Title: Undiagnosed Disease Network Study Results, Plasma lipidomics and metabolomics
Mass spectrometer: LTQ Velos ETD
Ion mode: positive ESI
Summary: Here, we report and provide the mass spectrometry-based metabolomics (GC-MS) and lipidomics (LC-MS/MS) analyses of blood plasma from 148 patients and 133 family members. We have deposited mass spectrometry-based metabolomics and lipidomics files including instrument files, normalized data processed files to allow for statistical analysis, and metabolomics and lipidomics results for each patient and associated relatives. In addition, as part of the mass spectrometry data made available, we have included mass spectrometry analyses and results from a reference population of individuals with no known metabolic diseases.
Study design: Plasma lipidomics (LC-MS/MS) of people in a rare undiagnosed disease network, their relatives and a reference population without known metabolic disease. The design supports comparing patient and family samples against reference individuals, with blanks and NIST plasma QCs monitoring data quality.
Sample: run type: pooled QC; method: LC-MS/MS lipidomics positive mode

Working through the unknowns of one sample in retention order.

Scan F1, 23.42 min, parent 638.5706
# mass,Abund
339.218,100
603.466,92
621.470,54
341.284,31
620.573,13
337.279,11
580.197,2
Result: Ion formula probably C39H76NO5+. This scan alone may not settle the call. Some main peaks are unassigned, so the spectrum may be mixed.

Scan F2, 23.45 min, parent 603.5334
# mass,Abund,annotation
603.535,100,precursor
95.085,32,C7H11+
109.101,24,C8H13+
236.237,23,
265.253,18,C18H33O+
121.101,18,C9H13+
135.117,17,C10H15+
97.101,15,C7H13+
123.117,13,C9H15+
149.133,10,C11H17+
263.237,9,C18H31O+
247.242,8,C18H31+
111.117,8,C8H15+
137.133,7,C10H17+
107.086,6,C8H11+
237.241,6,
93.070,6,C7H9+
163.148,6,C12H19+
Result: C39H71O4+; most likely C39H72O5 as [M+H-H2O]+. No structure assigned. Class: Glycerolipids.

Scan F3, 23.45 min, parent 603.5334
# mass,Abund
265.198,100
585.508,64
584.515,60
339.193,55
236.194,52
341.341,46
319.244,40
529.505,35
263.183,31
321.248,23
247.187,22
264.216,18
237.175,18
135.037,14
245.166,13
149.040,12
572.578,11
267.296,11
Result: The ion is C39H71O4+. This scan alone may not settle the call. Some main peaks are unassigned, so the spectrum may be mixed.

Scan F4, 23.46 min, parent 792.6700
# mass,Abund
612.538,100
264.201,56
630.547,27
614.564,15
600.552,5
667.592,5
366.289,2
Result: The ion is C48H90NO7+. This scan alone may not settle the call.

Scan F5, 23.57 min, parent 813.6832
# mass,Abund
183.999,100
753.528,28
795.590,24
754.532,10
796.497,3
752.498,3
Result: Ion formula probably C47H94N2O6P+.

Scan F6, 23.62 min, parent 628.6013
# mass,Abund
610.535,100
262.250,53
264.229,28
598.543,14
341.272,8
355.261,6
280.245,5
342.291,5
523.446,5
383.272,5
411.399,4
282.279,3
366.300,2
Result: The ion is C42H78NO2+. This scan alone may not settle the call. Some main peaks are unassigned, so the spectrum may be mixed.

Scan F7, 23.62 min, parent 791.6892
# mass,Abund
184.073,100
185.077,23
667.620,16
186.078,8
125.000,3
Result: Tentatively the lipid SM 40:0;O2 (C45H93N2O6P, [M+H]+). What was isolated is the M+2 isotope of that ion.

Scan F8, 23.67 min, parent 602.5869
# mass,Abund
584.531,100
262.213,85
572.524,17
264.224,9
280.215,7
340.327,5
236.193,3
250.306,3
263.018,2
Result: Likely inorganic or metal-containing ion.

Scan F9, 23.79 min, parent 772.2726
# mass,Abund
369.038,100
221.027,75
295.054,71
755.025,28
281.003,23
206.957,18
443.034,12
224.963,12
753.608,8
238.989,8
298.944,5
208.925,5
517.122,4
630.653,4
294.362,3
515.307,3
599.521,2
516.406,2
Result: Likely siloxane background ion. This scan alone may not settle the call.

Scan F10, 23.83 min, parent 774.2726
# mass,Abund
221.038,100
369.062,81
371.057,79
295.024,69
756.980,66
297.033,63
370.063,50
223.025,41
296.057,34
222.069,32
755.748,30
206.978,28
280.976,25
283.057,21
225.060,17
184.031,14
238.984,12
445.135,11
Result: Likely siloxane background ion. This scan alone may not settle the call.

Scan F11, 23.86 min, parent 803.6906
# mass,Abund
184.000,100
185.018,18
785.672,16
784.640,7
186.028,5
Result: Ion formula probably C46H94N2O6P+. What was isolated is the M+2 isotope of that ion.

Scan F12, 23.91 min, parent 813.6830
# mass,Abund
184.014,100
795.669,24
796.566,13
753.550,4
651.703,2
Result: The ion is C47H94N2O6P+. This scan alone may not settle the call.

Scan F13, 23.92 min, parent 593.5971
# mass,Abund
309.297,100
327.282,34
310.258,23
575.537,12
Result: Ion formula probably C38H77N2O2+. This scan alone may not settle the call. Some main peaks are unassigned, so the spectrum may be mixed.

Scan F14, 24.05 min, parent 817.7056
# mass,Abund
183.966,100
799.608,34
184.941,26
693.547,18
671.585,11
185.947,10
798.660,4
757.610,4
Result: Ion formula probably C47H96N2O6P+. What was isolated is the M+2 isotope of that ion.

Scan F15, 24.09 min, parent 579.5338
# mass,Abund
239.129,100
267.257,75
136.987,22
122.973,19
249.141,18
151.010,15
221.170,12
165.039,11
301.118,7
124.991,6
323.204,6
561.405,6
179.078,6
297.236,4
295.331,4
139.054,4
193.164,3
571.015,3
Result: The ion is C37H71O4+. This scan alone may not settle the call.

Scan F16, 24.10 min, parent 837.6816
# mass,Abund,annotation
654.616,100,C42H81NNaO2+
778.608,50,C44H86NNaO6P+ loss of C3H9N
146.982,10,C2H5NaO4P+
837.679,5,precursor
632.634,2,
614.622,2,
Result: Likely the lipid SM 42:1;O2 (C47H95N2O6P, [M+Na]+).

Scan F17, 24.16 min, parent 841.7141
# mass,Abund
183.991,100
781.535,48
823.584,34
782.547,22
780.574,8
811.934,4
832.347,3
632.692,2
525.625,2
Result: Ion formula probably C49H98N2O6P+. This scan alone may not settle the call. Some main peaks are unassigned, so the spectrum may be mixed.

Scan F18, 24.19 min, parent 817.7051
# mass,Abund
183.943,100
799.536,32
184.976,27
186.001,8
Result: Ion formula probably C47H96N2O6P+. What was isolated is the M+2 isotope of that ion.

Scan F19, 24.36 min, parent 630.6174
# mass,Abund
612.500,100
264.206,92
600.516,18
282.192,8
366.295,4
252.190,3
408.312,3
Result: The ion is C42H80NO2+. This scan alone may not settle the call. Some main peaks are unassigned, so the spectrum may be mixed.

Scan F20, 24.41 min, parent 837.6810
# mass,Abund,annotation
654.616,100,C42H81NNaO2+
778.609,39,C44H86NNaO6P+ loss of C3H9N
837.687,23,precursor
146.982,11,C2H5NaO4P+
614.623,3,
632.635,2,
Result: Likely the lipid SM 42:1;O2 (C47H95N2O6P, [M+Na]+).

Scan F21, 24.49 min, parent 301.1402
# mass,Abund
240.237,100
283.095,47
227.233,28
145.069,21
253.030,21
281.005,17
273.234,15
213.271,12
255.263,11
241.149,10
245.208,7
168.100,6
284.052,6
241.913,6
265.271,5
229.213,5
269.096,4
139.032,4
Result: The ion is C16H22NaO4+. This ion alone may not settle the call. Some main peaks are unassigned, so the spectrum may be mixed.

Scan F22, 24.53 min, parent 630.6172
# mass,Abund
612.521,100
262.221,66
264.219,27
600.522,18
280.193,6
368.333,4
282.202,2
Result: Likely inorganic or metal-containing ion.

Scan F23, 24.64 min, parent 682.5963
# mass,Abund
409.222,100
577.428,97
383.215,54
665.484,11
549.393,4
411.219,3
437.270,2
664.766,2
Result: The ion is C41H80NO6+. This scan alone may not settle the call. Some main peaks are unassigned, so the spectrum may be mixed.

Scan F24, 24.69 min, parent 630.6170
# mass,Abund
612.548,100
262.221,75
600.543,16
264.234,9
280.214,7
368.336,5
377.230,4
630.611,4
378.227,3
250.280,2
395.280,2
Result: Likely inorganic or metal-containing ion.

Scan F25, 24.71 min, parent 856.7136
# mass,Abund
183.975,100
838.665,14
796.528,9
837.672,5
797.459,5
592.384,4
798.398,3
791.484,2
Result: Ion formula probably C50H99NO7P+. This scan alone may not settle the call.
